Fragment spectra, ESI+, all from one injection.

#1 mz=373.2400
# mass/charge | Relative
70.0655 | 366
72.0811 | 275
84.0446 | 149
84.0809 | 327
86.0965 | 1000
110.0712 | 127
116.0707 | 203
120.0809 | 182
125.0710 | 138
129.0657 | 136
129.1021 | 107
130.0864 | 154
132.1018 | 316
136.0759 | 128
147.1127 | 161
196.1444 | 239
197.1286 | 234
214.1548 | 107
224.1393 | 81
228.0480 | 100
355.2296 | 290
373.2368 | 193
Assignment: Neutral losses: H2O to 355.2296. Small ions: 147.1127 C6H15N2O2+, 129.0657 C5H9N2O2+, 120.0809 C8H10N+, 116.0707 C5H10NO2+, 86.0965 C5H12N+, 84.0809 C5H10N+, 84.0446 C4H6NO+, 72.0811 C4H10N+, 70.0655 C4H8N+. Possible markers: 120.0809 (phenylalanine immonium), 86.0965 (leucine or isoleucine immonium), 84.0809 (lysine or pipecolate immonium). No confident formula. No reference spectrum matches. Eluted at 2.2 min.

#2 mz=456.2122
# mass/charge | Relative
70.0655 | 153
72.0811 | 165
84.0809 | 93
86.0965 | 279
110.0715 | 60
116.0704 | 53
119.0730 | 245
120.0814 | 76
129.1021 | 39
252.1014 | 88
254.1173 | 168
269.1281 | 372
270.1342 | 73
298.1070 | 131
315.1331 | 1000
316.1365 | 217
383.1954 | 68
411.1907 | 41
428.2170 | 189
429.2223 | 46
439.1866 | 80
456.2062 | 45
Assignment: [M+H]+ of C24H29N3O6; a weak lead is Renieramide, CC(C)CC1NC(=O)C(N)Cc2ccc(O)c(c2)Oc2ccc(cc2)CC(C(=O)O)NC1=O or something close to it. Class: Carboxylic acids and derivatives. Estimated probability 0.51. Eluted at 2.2 min.
Peaks: 70.0655 = C4H8N+ | 72.0811 = C4H10N+ | 84.0809 = C5H10N+ | 86.0965 = C5H12N+ | 110.0715 = C5H8N3+ | 116.0704 = C5H10NO2+ | 119.0730 = C8H9N+• | 120.0814 = C8H10N+ | 252.1014 = C16H14NO2+ | 254.1173 = C16H16NO2+ | 269.1281 = C16H17N2O2+ | 298.1070 = C17H16NO4+ | 315.1331 = C17H19N2O4+ | 383.1954 = C22H27N2O4+ | 411.1907 = C23H27N2O5+ | 428.2170 = C23H30N3O5+ | 439.1866 = C24H27N2O6+
Chance of each structure for C24H29N3O6 [M+H]+: Renieramide, CC(C)CC1NC(=O)C(N)Cc2ccc(O)c(c2)Oc2ccc(cc2)CC(C(=O)O)NC1=O 35% | CCC(C)C1NC(=O)C(N)Cc2ccc(O)c(c2)Oc2ccc(cc2)CC(C(=O)O)NC1=O (in silico) 3% | none of these 62%

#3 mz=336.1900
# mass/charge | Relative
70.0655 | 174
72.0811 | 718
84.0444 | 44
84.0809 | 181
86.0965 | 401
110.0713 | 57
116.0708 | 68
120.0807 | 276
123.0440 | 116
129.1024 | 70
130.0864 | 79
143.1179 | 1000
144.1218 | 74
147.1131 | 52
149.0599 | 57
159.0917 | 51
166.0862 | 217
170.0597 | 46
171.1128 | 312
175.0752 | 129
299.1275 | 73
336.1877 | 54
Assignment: [M+H]+ of C17H25N3O4; a weak lead is Ala-Val-Phe, CC(N)C(=O)NC(C(=O)NC(Cc1ccccc1)C(=O)O)C(C)C or something close to it. Class: Polypeptides. Estimated probability 0.53. Eluted at 2.2 min.
Peaks: 70.0655 = C4H8N+ | 72.0811 = C4H10N+ | 84.0444 = C4H6NO+ | 84.0809 = C5H10N+ | 86.0965 = C5H12N+ | 110.0713 = C5H8N3+ | 116.0708 = C5H10NO2+ | 120.0807 = C8H10N+ | 123.0440 = C7H7O2+ | 129.1024 = C6H13N2O+ | 130.0864 = C6H12NO2+ | 143.1179 = C7H15N2O+ | 147.1131 = C6H15N2O2+ | 149.0599 = C9H9O2+ | 159.0917 = C10H11N2+ | 166.0862 = C9H12NO2+ | 170.0597 = C11H8NO+ | 171.1128 = C8H15N2O2+ | 175.0752 = C11H11O2+
Chance of each structure for C17H25N3O4 [M+H]+: Ala-Val-Phe, CC(N)C(=O)NC(C(=O)NC(Cc1ccccc1)C(=O)O)C(C)C 25% | Val-Ala-Phe, CC(NC(=O)C(N)C(C)C)C(=O)NC(Cc1ccccc1)C(=O)O 7% | none of these 68%

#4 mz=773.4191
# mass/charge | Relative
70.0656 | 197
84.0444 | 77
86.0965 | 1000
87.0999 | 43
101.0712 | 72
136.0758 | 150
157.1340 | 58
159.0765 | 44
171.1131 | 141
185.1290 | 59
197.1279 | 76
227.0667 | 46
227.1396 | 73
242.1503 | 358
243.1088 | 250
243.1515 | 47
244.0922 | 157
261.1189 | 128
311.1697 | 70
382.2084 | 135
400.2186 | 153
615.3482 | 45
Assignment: Tentative composition C32H57N10O12+. Estimated probability 0.52. Eluted at 2.2 min.
Peaks: 70.0656 = C4H8N+ | 84.0444 = C4H6NO+ | 86.0965 = C5H12N+ | 101.0712 = C4H9N2O+ | 136.0758 = C8H10NO+ | 157.1340 = C8H17N2O+ | 159.0765 = C6H11N2O3+ | 171.1131 = C8H15N2O2+ | 185.1290 = C9H17N2O2+ | 197.1279 = C10H17N2O2+ | 227.1396 = C11H19N2O3+ | 242.1503 = C11H20N3O3+ | 244.0922 = C9H14N3O5+ | 261.1189 = C9H17N4O5+

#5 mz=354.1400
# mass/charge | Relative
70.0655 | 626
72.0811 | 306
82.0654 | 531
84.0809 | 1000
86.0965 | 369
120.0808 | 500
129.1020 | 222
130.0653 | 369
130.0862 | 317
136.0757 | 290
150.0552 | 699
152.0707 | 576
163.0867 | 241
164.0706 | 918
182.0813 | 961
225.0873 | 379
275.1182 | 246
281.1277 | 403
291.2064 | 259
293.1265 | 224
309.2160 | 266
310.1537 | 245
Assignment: Small ions: 130.0653 C9H8N+, 120.0808 C8H10N+, 86.0965 C5H12N+, 84.0809 C5H10N+, 82.0654 C5H8N+, 72.0811 C4H10N+, 70.0655 C4H8N+. Possible markers: 130.0653 (indole methylene), 120.0808 (phenylalanine immonium), 86.0965 (leucine or isoleucine immonium). No confident formula. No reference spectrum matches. Eluted at 2.2 min.

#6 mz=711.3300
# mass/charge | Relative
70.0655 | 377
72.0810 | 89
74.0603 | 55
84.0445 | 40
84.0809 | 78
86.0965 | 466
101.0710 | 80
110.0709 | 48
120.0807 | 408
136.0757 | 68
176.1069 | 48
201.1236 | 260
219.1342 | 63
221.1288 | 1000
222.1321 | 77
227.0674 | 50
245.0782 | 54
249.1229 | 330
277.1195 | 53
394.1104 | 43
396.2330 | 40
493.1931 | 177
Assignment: Small ions: 120.0807 C8H10N+, 101.0710 C4H9N2O+, 86.0965 C5H12N+, 84.0809 C5H10N+, 74.0603 C3H8NO+, 72.0810 C4H10N+, 70.0655 C4H8N+. Possible markers: 120.0807 (phenylalanine immonium), 86.0965 (leucine or isoleucine immonium), 70.0655 (proline immonium). No confident formula. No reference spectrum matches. Eluted at 2.2 min.

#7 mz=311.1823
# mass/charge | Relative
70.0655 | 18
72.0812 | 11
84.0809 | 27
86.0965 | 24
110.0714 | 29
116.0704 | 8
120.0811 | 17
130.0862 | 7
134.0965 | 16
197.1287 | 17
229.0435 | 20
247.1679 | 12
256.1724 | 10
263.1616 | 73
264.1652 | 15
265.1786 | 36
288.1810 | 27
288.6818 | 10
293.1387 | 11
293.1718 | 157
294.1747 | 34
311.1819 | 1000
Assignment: Neutral losses: H2O to 293.1718, CH2O2 to 265.1786. Small ions: 134.0965 C9H12N+, 86.0965 C5H12N+, 84.0809 C5H10N+, 72.0812 C4H10N+, 70.0655 C4H8N+. Possible markers: 86.0965 (leucine or isoleucine immonium), 84.0809 (lysine or pipecolate immonium). Candidate ion formulas, none certain: C12H27N2O7+, score 0.12. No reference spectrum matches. Eluted at 2.2 min.

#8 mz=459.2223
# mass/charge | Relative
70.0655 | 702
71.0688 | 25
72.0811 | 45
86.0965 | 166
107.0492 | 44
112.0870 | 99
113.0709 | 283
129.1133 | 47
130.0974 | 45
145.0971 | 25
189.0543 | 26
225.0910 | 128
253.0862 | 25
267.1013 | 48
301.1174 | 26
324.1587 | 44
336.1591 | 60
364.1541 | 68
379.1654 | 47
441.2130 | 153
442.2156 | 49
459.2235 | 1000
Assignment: Neutral losses: H2O to 441.2130. Small ions: 113.0709 C5H9N2O+, 86.0965 C5H12N+, 72.0811 C4H10N+, 70.0655 C4H8N+. Possible markers: 86.0965 (leucine or isoleucine immonium), 70.0655 (proline immonium). Candidate ion formulas, none certain: C23H31N4O6+, score 0.16. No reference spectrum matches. Eluted at 2.2 min.

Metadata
Organism: Mus musculus
Instrument: Q Exactive
Preparation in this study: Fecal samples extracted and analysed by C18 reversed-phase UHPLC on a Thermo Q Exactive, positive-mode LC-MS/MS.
Medium: regular chow diet
Material: feces
Time: day 4 of sleep disruption
Treatment: sleep disruption
Method: C18 RP UHPLC, Q Exactive, positive mode
Strain: C57BL/6N
Latitude and longitude as deposited: 42.06 N, 87.67 W
Title: ONR MouseStudy
